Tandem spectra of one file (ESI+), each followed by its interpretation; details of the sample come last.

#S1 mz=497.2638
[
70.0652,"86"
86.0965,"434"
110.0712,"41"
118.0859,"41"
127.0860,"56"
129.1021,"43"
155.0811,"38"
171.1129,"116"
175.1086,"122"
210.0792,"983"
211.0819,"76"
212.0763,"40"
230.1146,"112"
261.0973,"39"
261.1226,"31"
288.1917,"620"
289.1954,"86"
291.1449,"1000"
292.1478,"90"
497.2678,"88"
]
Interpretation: By mass alone: 86.0965 C5H12N+, 70.0652 C4H8N+. Commonly read as 86.0965 (leucine or isoleucine immonium), though other structures fit. Retention 1.4 min.

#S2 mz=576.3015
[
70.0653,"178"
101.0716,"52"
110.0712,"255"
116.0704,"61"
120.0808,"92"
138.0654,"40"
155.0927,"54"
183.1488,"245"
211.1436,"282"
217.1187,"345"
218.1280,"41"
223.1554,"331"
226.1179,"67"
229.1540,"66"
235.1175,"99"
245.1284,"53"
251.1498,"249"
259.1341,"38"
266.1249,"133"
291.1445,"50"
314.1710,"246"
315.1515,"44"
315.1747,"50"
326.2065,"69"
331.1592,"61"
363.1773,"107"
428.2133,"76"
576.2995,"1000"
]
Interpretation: By mass alone: 155.0927 C6H11N4O+, 116.0704 C5H10NO2+, 110.0712 C5H8N3+, 101.0716 C4H9N2O+, 70.0653 C4H8N+. Commonly read as 110.0712 (histidine immonium), 70.0653 (proline immonium), though other structures fit. Retention 2.1 min.

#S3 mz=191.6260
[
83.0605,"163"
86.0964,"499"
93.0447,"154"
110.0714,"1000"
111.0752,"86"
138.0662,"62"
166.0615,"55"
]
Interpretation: Not annotated. Retention 1.5 min.

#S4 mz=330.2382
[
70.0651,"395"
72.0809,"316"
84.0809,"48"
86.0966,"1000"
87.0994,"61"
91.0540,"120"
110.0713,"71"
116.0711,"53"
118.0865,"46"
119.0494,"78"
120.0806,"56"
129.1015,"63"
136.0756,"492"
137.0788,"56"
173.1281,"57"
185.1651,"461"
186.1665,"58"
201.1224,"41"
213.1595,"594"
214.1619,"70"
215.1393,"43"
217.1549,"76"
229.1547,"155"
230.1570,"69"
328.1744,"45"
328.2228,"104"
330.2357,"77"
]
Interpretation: C16H32N3O4+; most likely C16H31N3O4 as [M+H]+. No structure assigned. Retention 2.6 min.
Ranked candidates for C16H31N3O4 [M+H]+: Leu-Val-Val, CC(C)CC(N)C(=O)NC(C(=O)NC(C(=O)O)C(C)C)C(C)C, p=0.11; Ile-Val-Val, CCC(C)C(N)C(=O)NC(C(=O)NC(C(=O)O)C(C)C)C(C)C, p=0.05; Val-Ile-Val, CCC(C)C(NC(=O)C(N)C(C)C)C(=O)NC(C(=O)O)C(C)C, p=0.05; Val-Leu-Val, CC(C)CC(NC(=O)C(N)C(C)C)C(=O)NC(C(=O)O)C(C)C, p=0.03; none of these, p=0.76
Annotated peaks: m/z 70.0651 C4H8N+; m/z 72.0809 C4H10N+; m/z 84.0809 C5H10N+; m/z 86.0966 C5H12N+; m/z 91.0540 C7H7+; m/z 110.0713 C5H8N3+; m/z 116.0711 C5H10NO2+; m/z 118.0865 C5H12NO2+; m/z 119.0494 C8H7O+; m/z 129.1015 C6H13N2O+; m/z 136.0756 C8H10NO+; m/z 173.1281 C8H17N2O2+; m/z 185.1651 C10H21N2O+; m/z 213.1595 C11H21N2O2+; m/z 215.1393 C10H19N2O3+; m/z 217.1549 C10H21N2O3+; m/z 229.1547 C11H21N2O3+; m/z 330.2357 C16H32N3O4+ (precursor)

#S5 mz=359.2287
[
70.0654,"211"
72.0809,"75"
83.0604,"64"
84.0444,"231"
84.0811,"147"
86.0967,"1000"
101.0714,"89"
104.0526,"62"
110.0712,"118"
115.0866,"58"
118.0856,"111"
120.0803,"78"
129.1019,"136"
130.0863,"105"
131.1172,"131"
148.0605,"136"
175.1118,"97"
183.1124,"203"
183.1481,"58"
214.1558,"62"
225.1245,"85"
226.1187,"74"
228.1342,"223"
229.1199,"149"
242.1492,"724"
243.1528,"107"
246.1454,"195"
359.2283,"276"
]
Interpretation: [M+H]+ of C16H30N4O5; a weak lead is Ile-Gln-Val, CCC(C)C(N)C(=O)NC(CCC(N)=O)C(=O)NC(C(=O)O)C(C)C or something close to it. Class: Carboxylic acids and derivatives. Retention 1.7 min.
Ranked candidates for C16H30N4O5 [M+H]+: Ile-Gln-Val, CCC(C)C(N)C(=O)NC(CCC(N)=O)C(=O)NC(C(=O)O)C(C)C, p=0.38; Leu-Gln-Val, CC(C)CC(N)C(=O)NC(CCC(N)=O)C(=O)NC(C(=O)O)C(C)C, p=0.11; none of these, p=0.51
Annotated peaks: m/z 70.0654 C4H8N+; m/z 72.0809 C4H10N+; m/z 83.0604 C4H7N2+; m/z 84.0444 C4H6NO+; m/z 84.0811 C5H10N+; m/z 86.0967 C5H12N+; m/z 101.0714 C4H9N2O+; m/z 110.0712 C5H8N3+; m/z 115.0866 C5H11N2O+; m/z 129.1019 C6H13N2O+; m/z 130.0863 C6H12NO2+; m/z 148.0605 C5H10NO4+; m/z 175.1118 C12H15O+; m/z 183.1124 C9H15N2O2+; m/z 214.1558 C10H20N3O2+; m/z 225.1245 C11H17N2O3+; m/z 226.1187 C10H16N3O3+; m/z 228.1342 C10H18N3O3+; m/z 229.1199 C10H17N2O4+; m/z 242.1492 C11H20N3O3+; m/z 246.1454 C10H20N3O4+; m/z 359.2283 C16H31N4O5+ (precursor)

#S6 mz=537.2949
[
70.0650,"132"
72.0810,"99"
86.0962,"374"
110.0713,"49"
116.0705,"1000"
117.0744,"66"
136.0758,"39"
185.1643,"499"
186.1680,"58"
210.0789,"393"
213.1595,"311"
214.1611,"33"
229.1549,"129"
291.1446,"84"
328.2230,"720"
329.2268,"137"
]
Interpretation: By mass alone: 116.0705 C5H10NO2+, 86.0962 C5H12N+, 72.0810 C4H10N+, 70.0650 C4H8N+. Commonly read as 86.0962 (leucine or isoleucine immonium), though other structures fit. Retention 1.3 min.

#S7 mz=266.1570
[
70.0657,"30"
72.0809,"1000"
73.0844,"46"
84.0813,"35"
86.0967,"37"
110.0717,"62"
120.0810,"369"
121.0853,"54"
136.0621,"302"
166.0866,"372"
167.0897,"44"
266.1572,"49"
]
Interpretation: By mass alone: 72.0809 C4H10N+. Retention 1.3 min.

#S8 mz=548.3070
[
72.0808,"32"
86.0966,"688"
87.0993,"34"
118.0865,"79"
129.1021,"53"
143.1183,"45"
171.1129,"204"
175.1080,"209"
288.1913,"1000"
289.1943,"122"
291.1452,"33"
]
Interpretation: By mass alone: 118.0865 C5H12NO2+, 86.0966 C5H12N+. Commonly read as 86.0966 (leucine or isoleucine immonium), though other structures fit. Retention 1.5 min.

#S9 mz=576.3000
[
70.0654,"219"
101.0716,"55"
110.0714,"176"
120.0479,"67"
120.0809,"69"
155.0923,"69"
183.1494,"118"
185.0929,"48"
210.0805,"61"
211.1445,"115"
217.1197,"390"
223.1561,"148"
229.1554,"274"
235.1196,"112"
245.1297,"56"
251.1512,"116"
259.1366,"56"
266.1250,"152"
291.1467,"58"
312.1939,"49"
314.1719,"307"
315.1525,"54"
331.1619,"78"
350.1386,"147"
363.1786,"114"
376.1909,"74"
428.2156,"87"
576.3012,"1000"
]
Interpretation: Ion formula probably C23H42N7O10+. The call may need more than this one scan. Retention 1.3 min.
Annotated peaks: m/z 70.0654 C4H8N+; m/z 101.0716 C4H9N2O+; m/z 110.0714 C5H8N3+; m/z 155.0923 C6H11N4O+; m/z 185.0929 C8H13N2O3+; m/z 211.1445 C11H19N2O2+; m/z 223.1561 C11H19N4O+; m/z 229.1554 C11H21N2O3+; m/z 235.1196 C11H15N4O2+; m/z 245.1297 C14H17N2O2+; m/z 251.1512 C12H19N4O2+; m/z 291.1467 C14H19N4O3+; m/z 315.1525 C9H23N4O8+; m/z 363.1786 C15H27N2O8+; m/z 428.2156 C18H30N5O7+; m/z 576.3012 C23H42N7O10+ (precursor)

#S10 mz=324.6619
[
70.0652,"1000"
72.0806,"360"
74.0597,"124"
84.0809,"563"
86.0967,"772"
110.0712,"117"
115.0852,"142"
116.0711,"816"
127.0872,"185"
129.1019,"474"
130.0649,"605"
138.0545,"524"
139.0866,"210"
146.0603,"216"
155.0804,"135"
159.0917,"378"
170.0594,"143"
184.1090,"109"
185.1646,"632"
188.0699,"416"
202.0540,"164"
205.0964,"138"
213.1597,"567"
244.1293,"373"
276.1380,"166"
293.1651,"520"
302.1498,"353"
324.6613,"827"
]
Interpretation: By mass alone: 116.0711 C5H10NO2+, 110.0712 C5H8N3+, 86.0967 C5H12N+, 84.0809 C5H10N+, 74.0597 C3H8NO+, 72.0806 C4H10N+, 70.0652 C4H8N+. Commonly read as 86.0967 (leucine or isoleucine immonium), 84.0809 (lysine or pipecolate immonium), 70.0652 (proline immonium), though other structures fit. Retention 1.3 min.

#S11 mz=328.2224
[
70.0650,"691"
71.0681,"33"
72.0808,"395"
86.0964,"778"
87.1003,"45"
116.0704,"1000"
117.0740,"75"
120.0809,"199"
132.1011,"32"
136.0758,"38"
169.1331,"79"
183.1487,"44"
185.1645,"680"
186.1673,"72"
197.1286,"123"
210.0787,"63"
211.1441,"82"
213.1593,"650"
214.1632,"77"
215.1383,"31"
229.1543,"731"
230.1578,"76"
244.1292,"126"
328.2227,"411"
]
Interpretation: [M+H]+ of C16H29N3O4; a weak lead is Leu-Val-Pro, CC(C)CC(N)C(=O)NC(C(=O)N1CCCC1C(=O)O)C(C)C or something close to it. Class: Carboxylic acids and derivatives. Retention 1.6 min.
Ranked candidates for C16H29N3O4 [M+H]+: Ile-Val-Pro, CCC(C)C(N)C(=O)NC(C(=O)N1CCCC1C(=O)O)C(C)C, p=0.14; Leu-Val-Pro, CC(C)CC(N)C(=O)NC(C(=O)N1CCCC1C(=O)O)C(C)C, p=0.06; Val-Ile-Pro, CCC(C)C(NC(=O)C(N)C(C)C)C(=O)N1CCCC1C(=O)O, p=0.06; none of these, p=0.74
Annotated peaks: m/z 70.0650 C4H8N+; m/z 72.0808 C4H10N+; m/z 86.0964 C5H12N+; m/z 116.0704 C5H10NO2+; m/z 169.1331 C9H17N2O+; m/z 185.1645 C10H21N2O+; m/z 197.1286 C10H17N2O2+; m/z 211.1441 C11H19N2O2+; m/z 213.1593 C11H21N2O2+; m/z 229.1543 C11H21N2O3+; m/z 244.1292 C10H18N3O4+; m/z 328.2227 C16H30N3O4+ (precursor)

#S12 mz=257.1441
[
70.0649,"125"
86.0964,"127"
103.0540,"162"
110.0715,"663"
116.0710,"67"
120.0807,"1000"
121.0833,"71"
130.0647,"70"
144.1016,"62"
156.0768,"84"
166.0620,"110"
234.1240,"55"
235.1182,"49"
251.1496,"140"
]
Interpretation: By mass alone: 86.0964 C5H12N+, 70.0649 C4H8N+. Retention 2.8 min.

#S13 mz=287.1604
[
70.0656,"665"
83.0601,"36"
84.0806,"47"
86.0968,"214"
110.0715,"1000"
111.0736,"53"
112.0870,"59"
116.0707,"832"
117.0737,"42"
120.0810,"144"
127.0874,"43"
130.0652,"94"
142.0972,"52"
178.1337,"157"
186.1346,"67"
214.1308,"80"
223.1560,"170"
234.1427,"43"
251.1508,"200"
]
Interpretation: C13H23N2O5+; most likely C13H22N2O5 as [M+H]+. No structure assigned. Retention 2.8 min.
Annotated peaks: m/z 70.0656 C4H8N+; m/z 84.0806 C5H10N+; m/z 86.0968 C5H12N+; m/z 116.0707 C5H10NO2+; m/z 127.0874 C6H11N2O+; m/z 130.0652 C9H8N+

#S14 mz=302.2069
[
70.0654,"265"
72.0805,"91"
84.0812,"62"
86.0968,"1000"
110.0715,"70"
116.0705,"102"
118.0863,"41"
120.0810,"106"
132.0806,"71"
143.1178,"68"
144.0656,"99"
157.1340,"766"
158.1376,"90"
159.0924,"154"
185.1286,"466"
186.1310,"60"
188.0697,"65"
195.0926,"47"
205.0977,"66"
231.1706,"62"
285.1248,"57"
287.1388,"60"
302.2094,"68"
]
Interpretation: [M+H]+ of C14H27N3O4; a weak lead is Ala-Ile-Val, CCC(C)C(NC(=O)C(C)N)C(=O)NC(C(=O)O)C(C)C or something close to it. Retention 1.3 min.
Ranked candidates for C14H27N3O4 [M+H]+: Ala-Ile-Val, CCC(C)C(NC(=O)C(C)N)C(=O)NC(C(=O)O)C(C)C, p=0.55; Ala-Leu-Val, CC(C)CC(NC(=O)C(C)N)C(=O)NC(C(=O)O)C(C)C, p=0.06; none of these, p=0.39
Annotated peaks: m/z 70.0654 C4H8N+; m/z 72.0805 C4H10N+; m/z 84.0812 C5H10N+; m/z 86.0968 C5H12N+; m/z 110.0715 C5H8N3+; m/z 116.0705 C5H10NO2+; m/z 118.0863 C5H12NO2+; m/z 132.0806 C9H10N+; m/z 143.1178 C7H15N2O+; m/z 144.0656 C6H10NO3+; m/z 157.1340 C8H17N2O+; m/z 159.0924 C10H11N2+; m/z 185.1286 C9H17N2O2+; m/z 231.1706 C11H23N2O3+; m/z 302.2094 C14H28N3O4+ (precursor)

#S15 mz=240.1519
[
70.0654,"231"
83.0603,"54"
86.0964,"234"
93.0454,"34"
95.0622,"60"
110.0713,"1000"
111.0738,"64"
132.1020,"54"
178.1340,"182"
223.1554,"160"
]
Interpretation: By mass alone: 110.0713 C5H8N3+, 86.0964 C5H12N+, 83.0603 C4H7N2+, 70.0654 C4H8N+. Commonly read as 110.0713 (histidine immonium), 86.0964 (leucine or isoleucine immonium), 70.0654 (proline immonium), though other structures fit. Ranked ion formulas (unconfirmed): C12H22N3S+, score 0.25. Retention 2.9 min.

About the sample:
Mass spectrometer: impact II
Run details: medium: LB; run type: medium control; material: LB culture medium
